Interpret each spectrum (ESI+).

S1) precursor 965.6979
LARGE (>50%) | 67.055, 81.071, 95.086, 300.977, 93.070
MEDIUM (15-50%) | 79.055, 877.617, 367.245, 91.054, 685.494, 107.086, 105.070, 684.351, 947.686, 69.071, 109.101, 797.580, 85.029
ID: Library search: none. Formula: undetermined. By mass alone: 107.086 C8H11+, 105.070 C8H9+, 95.086 C7H11+, 93.070 C7H9+, 91.054 C7H7+, 81.071 C6H9+, 79.055 C6H7+, 67.055 C5H7+. Elutes at 673 s. Collision energy 40.

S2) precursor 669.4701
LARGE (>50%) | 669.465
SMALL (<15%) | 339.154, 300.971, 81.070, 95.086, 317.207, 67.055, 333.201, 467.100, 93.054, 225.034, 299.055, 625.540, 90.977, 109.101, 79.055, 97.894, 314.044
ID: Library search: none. Formula: undetermined. By mass alone: 109.101 C8H13+, 95.086 C7H11+, 93.054 C3H9O3+, 81.070 C6H9+, 79.055 C6H7+, 67.055 C5H7+. Elutes at 656 s. Collision energy 40.

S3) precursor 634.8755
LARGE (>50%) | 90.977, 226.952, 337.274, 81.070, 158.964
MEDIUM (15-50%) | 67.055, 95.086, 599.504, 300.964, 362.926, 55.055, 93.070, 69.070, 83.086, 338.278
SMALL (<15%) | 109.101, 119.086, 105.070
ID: Reads as inorganic or metal-containing ion. A better scan would help confirm this. The spectrum may be mixed. Elutes at 672 s. Collision energy 40.

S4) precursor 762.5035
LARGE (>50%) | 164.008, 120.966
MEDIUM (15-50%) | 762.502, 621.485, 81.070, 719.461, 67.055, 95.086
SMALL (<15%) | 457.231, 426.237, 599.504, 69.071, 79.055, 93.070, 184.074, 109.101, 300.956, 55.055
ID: Ion formula probably C41H74NNaO8P+. Another ion of the same compound would help confirm this. Elutes at 657 s. Collision energy 40.

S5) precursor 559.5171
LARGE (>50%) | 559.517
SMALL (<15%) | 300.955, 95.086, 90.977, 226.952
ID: Composition C34H68N2NaO2+; not identified further. Another ion of the same compound would help confirm this. Elutes at 671 s. Collision energy 40.

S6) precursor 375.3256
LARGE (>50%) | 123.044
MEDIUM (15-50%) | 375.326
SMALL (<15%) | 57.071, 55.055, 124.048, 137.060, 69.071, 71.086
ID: C25H43O2+; most likely C25H42O2 as [M+H]+. No structure assigned. Elutes at 673 s. Collision energy 40.
Possible structures for C25H42O2 [M+H]+ (probability): 2-nonadec-1-enylbenzene-1,3-diol, CCCCCCCCCCCCCCCCCC=Cc1c(O)cccc1O (0.13); 2-nonadecylcyclohexa-2,5-diene-1,4-dione, CCCCCCCCCCCCCCCCCCCC1=CC(=O)C=CC1=O (0.03); not listed (0.84)

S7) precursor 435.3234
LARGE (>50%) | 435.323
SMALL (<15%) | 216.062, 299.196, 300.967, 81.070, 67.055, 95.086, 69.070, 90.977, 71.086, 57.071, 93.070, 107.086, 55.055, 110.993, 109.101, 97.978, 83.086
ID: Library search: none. Formula: undetermined. By mass alone: 107.086 C8H11+, 95.086 C7H11+, 93.070 C7H9+, 81.070 C6H9+, 71.086 C5H11+, 69.070 C5H9+, 67.055 C5H7+, 57.071 C4H9+. Elutes at 668 s. Collision energy 40.

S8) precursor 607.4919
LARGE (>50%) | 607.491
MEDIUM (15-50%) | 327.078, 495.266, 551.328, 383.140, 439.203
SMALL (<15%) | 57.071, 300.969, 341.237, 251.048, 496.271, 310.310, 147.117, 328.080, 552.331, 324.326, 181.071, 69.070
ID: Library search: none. Formula: undetermined. By mass alone: 147.117 C11H15+, 69.070 C5H9+, 57.071 C4H9+. Elutes at 676 s. Collision energy 40.

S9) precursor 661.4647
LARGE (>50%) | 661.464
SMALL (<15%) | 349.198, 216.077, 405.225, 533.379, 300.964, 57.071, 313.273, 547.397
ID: C37H66NaO8+; most likely C37H66O8 as [M+Na]+. No structure assigned. Elutes at 653 s. Collision energy 40.
Possible structures for C37H66O8 [M+Na]+ (probability): CCCCCCCCCCCCCCCC(=O)OCC(O)COC(=O)CC=CCC1C(O)CC(O)C1C=CC(O)CCCCC (0.17); CCCCCC(O)C=CC1C(O)CC(O)C1CC=CCC(=O)OCC(O)COC(=O)CCCCCCCCCCCCC(C)C (0.15); not listed (0.68)

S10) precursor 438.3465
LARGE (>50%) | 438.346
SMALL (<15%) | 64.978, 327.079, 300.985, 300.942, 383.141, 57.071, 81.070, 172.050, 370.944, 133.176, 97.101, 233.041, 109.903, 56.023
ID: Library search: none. Formula: undetermined. By mass alone: 97.101 C7H13+, 81.070 C6H9+, 57.071 C4H9+. Elutes at 675 s. Collision energy 40.

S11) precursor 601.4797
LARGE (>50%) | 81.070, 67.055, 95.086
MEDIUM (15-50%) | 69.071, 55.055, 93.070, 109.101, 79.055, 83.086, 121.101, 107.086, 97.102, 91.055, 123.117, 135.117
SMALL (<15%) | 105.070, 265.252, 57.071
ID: Ion formula probably C36H66NaO5+. The spectrum may be mixed. Elutes at 676 s. Collision energy 40.

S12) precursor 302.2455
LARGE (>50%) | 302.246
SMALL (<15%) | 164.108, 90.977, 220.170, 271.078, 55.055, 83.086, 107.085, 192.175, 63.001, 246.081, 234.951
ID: Composition C18H33NNaO+; not identified further. Another ion of the same compound would help confirm this. Elutes at 669 s. Collision energy 40.

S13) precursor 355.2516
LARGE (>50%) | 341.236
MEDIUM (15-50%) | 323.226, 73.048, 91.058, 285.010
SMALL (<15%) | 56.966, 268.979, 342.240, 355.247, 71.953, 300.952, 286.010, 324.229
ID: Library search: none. Candidate ion formulas, none certain: C19H36N2O2P+ (score 0.09, explains 29%). Precursor loses CH4O to 323.226. Elutes at 675 s. Collision energy 40.

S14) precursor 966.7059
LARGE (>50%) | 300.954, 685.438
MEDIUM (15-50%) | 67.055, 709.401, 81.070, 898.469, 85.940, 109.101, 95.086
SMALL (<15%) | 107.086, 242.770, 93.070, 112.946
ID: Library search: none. Formula: undetermined. By mass alone: 109.101 C8H13+, 107.086 C8H11+, 95.086 C7H11+, 93.070 C7H9+, 81.070 C6H9+, 67.055 C5H7+. Elutes at 661 s. Collision energy 40.

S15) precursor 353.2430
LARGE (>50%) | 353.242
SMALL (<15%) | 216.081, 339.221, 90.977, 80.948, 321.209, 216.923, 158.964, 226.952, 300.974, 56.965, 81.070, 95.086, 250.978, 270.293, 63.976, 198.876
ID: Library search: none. Formula: undetermined. By mass alone: 95.086 C7H11+, 81.070 C6H9+. The spectrum may be mixed. Elutes at 653 s. Collision energy 40.

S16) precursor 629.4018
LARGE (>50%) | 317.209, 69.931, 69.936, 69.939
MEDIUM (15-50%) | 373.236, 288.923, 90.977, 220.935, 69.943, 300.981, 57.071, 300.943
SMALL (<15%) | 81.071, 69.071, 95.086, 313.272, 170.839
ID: Ion formula probably C35H58NaO8+. Elutes at 658 s. Collision energy 40.

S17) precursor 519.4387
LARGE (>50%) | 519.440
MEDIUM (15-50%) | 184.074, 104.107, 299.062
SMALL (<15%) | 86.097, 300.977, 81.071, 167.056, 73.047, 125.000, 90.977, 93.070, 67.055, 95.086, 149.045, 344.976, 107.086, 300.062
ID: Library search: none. Formula: undetermined. By mass alone: 107.086 C8H11+, 104.107 C5H14NO+, 95.086 C7H11+, 93.070 C7H9+, 86.097 C5H12N+, 81.071 C6H9+, 67.055 C5H7+. Elutes at 670 s. Collision energy 40.

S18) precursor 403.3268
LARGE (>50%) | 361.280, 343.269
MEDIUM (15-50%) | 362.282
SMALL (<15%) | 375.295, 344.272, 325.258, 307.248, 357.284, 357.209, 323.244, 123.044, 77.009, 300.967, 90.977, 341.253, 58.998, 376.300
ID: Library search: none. Formula: undetermined. Precursor loses C2H4 to 375.295, C3H6 to 361.280. Elutes at 676 s. Collision energy 40.

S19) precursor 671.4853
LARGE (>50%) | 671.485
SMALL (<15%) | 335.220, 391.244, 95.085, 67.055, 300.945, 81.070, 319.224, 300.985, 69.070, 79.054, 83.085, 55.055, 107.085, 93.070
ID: Ion formula probably C39H68NaO7+. Elutes at 676 s. Collision energy 40.

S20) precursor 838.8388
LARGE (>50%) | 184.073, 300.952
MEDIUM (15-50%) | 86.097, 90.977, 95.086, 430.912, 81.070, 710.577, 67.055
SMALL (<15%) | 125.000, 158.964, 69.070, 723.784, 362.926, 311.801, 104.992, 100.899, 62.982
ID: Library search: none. Formula: undetermined. By mass alone: 95.086 C7H11+, 86.097 C5H12N+, 81.070 C6H9+, 69.070 C5H9+, 67.055 C5H7+. Elutes at 655 s. Collision energy 40.

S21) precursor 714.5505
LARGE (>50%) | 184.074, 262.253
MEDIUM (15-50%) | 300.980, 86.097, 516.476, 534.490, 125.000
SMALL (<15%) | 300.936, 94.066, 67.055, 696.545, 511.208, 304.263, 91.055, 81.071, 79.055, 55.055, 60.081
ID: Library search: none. Formula: undetermined. Precursor loses C6H12O6 to 534.490. By mass alone: 94.066 C6H8N+, 91.055 C7H7+, 86.097 C5H12N+, 81.071 C6H9+, 79.055 C6H7+, 67.055 C5H7+, 60.081 C3H10N+, 55.055 C4H7+. Elutes at 676 s. Collision energy 40.

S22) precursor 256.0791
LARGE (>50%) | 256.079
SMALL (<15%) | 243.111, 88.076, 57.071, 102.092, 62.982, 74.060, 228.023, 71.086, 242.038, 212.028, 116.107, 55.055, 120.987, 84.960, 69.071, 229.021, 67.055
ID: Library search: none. Formula: undetermined. By mass alone: 116.107 C6H14NO+, 102.092 C5H12NO+, 88.076 C4H10NO+, 74.060 C3H8NO+, 71.086 C5H11+, 69.071 C5H9+, 57.071 C4H9+, 55.055 C4H7+. Elutes at 668 s. Collision energy 40.

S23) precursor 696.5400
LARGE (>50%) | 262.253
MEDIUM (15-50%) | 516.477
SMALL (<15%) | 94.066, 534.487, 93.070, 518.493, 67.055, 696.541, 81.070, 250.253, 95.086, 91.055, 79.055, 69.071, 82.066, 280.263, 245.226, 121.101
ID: A weak lead: HexCer 34:3;O2, C40H73NO8, [M+H]+. Elutes at 675 s. Collision energy 40.

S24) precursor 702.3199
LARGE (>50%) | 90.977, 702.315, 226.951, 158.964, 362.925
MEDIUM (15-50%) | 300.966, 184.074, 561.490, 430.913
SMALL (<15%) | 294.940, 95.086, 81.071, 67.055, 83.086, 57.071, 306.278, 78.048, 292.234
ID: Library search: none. Formula: undetermined. By mass alone: 95.086 C7H11+, 83.086 C6H11+, 81.071 C6H9+, 67.055 C5H7+, 57.071 C4H9+. The spectrum may be mixed. Elutes at 669 s. Collision energy 40.

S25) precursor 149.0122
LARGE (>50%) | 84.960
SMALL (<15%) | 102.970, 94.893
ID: Likely calcium adduct ion: CaC3H9O4+. A better scan would help confirm this. Elutes at 654 s. Collision energy 40.

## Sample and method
Species: Triticum aestivum
Acquired on: Thermo Q Exactive HF-X Orbitrap
Extract: 80% methanol
Strain: Zhengmai 7698
Material: grain
Method: positive polarity, C18
Sample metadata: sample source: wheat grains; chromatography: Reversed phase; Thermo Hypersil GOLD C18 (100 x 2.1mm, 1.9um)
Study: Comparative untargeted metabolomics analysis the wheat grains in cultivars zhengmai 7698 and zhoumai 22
